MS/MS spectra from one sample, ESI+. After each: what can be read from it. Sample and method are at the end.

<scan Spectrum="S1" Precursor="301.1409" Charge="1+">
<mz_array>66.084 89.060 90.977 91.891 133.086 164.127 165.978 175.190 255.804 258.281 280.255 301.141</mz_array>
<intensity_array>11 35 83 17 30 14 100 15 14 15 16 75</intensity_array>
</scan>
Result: Composition C16H22NaO4+; not identified further. This ion alone may not settle the call. Retention time: 5.8 min.

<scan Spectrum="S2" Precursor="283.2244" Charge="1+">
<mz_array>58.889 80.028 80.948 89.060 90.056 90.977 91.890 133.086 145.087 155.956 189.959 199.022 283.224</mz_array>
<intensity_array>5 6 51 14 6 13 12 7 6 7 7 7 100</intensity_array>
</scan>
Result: Ion formula probably C15H32NaO3+. This ion alone may not settle the call. Retention time: 5.8 min.

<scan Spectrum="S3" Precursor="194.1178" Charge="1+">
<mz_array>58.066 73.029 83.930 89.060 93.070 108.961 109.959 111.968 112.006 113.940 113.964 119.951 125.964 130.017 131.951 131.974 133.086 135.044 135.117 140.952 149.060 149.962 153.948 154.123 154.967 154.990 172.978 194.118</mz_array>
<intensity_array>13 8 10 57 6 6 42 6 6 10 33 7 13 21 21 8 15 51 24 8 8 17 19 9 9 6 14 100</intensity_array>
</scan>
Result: Ion formula probably C11H16NO2+. Retention time: 5.5 min.

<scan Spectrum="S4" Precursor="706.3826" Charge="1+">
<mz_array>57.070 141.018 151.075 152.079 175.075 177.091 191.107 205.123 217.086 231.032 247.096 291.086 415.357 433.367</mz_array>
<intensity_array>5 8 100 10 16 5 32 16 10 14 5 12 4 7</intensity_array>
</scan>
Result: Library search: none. Formula: undetermined. Low-mass fragments fit 151.075 C9H11O2+, 141.018 C6H5O4+. Retention time: 5.6 min.

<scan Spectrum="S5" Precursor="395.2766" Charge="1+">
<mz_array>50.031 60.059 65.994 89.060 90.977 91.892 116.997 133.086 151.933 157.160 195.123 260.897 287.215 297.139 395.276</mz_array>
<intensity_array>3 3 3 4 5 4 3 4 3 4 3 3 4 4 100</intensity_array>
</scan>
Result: Ion formula probably C21H40NaO5+. This ion alone may not settle the call. Retention time: 5.6 min.

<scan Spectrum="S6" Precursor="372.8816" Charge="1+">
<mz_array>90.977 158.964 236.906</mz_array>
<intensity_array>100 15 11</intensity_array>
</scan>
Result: Reads as inorganic or metal-containing ion. (p = 0.80). Retention time: 5.6 min.

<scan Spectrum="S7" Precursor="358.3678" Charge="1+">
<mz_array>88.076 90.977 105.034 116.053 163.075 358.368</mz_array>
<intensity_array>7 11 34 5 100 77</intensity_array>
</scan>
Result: Composition C22H48NO2+; not identified further. Retention time: 5.6 min.

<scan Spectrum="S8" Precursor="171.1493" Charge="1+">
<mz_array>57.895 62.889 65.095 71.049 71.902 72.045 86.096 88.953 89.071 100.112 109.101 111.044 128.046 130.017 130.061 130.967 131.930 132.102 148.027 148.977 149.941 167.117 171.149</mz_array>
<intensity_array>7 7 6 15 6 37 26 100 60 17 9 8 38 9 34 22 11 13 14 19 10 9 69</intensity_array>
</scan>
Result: Ion formula probably C9H19N2O+. This scan alone may not settle the call. Much of the strong signal is not assigned to this ion. Retention time: 5.6 min.

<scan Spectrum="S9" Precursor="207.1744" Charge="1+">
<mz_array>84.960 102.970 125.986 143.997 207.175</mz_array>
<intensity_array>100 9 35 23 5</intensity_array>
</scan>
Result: Ion formula probably C14H23O+. This ion alone may not settle the call. Much of the strong signal is not assigned to this ion. Retention time: 5.5 min.

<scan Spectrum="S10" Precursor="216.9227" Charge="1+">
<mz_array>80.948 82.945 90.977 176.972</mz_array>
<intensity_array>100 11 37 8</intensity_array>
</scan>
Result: Likely salt cluster ion: C2O2ClF3Na3+. (p = 0.97). Retention time: 5.6 min.

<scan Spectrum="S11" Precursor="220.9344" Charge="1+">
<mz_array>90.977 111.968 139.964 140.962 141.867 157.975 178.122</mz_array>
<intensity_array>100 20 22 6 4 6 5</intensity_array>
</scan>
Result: Reads as inorganic or metal-containing ion. (p = 0.80). Retention time: 5.8 min.

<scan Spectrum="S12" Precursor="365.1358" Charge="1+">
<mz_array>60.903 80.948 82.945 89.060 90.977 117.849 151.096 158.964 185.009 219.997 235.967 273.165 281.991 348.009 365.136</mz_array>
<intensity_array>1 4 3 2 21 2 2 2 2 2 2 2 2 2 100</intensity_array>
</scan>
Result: Ion formula probably C20H22NaO5+. This scan alone may not settle the call. Retention time: 5.6 min.

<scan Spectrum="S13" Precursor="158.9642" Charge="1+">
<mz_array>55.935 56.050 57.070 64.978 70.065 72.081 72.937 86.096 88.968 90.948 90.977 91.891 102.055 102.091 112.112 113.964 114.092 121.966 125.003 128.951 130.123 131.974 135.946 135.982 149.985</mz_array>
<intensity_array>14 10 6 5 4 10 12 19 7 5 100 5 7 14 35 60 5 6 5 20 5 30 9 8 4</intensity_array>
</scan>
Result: Reads as inorganic or metal-containing ion. This scan alone may not settle the call. (p = 0.78). Retention time: 5.6 min.

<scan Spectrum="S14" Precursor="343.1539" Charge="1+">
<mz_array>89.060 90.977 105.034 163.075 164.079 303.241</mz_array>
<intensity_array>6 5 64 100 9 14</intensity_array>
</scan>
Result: [M+H]+ of C20H22O5; best candidate, uncertain: Di(propylene glycol) dibenzoate, CC(COCC(C)OC(=O)c1ccccc1)OC(=O)c1ccccc1. (p = 0.60). Retention time: 5.6 min.
Ranked candidates for C20H22O5 [M+H]+: 0.60 Di(propylene glycol) dibenzoate, CC(COCC(C)OC(=O)c1ccccc1)OC(=O)c1ccccc1; 0.11 2-(2-benzoyloxypropoxy)propyl benzoate, CC(COC(=O)c1ccccc1)OCC(C)OC(=O)c1ccccc1; 0.10 3-(3-benzoyloxypropoxy)propyl benzoate, O=C(OCCCOCCCOC(=O)c1ccccc1)c1ccccc1; 0.09 2-(1-benzoyloxypropan-2-yloxy)propyl benzoate, CC(COC(=O)c1ccccc1)OC(C)COC(=O)c1ccccc1; 0.10 other
Peak formulas, by exact mass: 105.034: C7H5O+; 163.075: C10H11O2+

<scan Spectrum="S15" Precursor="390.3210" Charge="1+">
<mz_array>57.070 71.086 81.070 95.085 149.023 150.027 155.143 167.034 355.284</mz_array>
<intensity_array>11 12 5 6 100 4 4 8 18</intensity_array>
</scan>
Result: Composition C21H44NO5+; not identified further. Retention time: 5.8 min.

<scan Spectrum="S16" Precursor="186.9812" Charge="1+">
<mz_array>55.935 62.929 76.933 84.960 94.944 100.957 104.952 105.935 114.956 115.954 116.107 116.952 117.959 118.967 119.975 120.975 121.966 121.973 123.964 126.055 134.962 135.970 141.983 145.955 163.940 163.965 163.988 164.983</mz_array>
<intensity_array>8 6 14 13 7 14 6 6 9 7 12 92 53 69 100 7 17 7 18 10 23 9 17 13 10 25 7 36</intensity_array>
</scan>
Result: Reads as inorganic or metal-containing ion. (p = 0.80). Retention time: 5.7 min.

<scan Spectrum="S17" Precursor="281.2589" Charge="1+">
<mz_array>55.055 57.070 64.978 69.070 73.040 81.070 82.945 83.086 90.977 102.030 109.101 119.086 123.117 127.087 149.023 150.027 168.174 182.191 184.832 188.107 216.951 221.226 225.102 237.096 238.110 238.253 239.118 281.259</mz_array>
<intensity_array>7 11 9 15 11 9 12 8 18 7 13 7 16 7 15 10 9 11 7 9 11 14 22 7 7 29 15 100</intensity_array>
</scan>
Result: Ion C17H33N2O+, likely [M+H]+ of C17H32N2O; structure open. This scan alone may not settle the call. (p = 0.74). Retention time: 5.7 min.
Peak formulas, by exact mass: 55.055: C4H7+; 57.070: C4H9+; 69.070: C5H9+; 73.040: C2H5N2O+; 81.070: C6H9+; 83.086: C6H11+; 109.101: C8H13+; 119.086: C9H11+; 123.117: C9H15+; 127.087: C6H11N2O+; 168.174: C11H22N+; 182.191: C12H24N+; 221.226: C16H29+; 238.253: C16H32N+; 281.259: precursor

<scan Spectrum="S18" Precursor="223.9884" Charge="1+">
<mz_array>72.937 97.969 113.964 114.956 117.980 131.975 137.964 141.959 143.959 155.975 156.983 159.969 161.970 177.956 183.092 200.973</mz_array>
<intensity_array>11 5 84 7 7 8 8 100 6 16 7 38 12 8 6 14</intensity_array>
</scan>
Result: Reads as inorganic or metal-containing ion. (p = 0.80). Retention time: 5.8 min.

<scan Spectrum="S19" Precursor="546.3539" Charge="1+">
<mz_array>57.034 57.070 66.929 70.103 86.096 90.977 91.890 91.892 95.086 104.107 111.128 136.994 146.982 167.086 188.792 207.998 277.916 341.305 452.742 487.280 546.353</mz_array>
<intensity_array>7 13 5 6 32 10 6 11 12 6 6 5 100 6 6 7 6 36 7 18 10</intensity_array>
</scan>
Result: Ion C26H54NNaO7P+, likely [M+Na]+ of C26H54NO7P; structure open. Class: Glycerophospholipids. (p = 0.94). Retention time: 5.7 min.
Peak formulas, by exact mass: 57.034: C3H5O+; 57.070: C4H9+; 86.096: C5H12N+; 95.086: C7H11+; 104.107: C5H14NO+; 146.982: C2H5NaO4P+; 167.086: C13H11+; 207.998: C3H8NNaO6P+; 341.305: C21H41O3+; 487.280: C23H45NaO7P+; 546.353: precursor

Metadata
Organism: Homo sapiens
Instrument: Q Exactive
Study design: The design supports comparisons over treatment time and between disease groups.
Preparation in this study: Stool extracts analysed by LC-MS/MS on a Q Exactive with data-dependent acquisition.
This injection: material: feces; clinical group: Crohn's disease; time: week 0
Project: Untargeted Metabolomics Samples UCSD
Keywords: untargeted metabolomics, LCMS
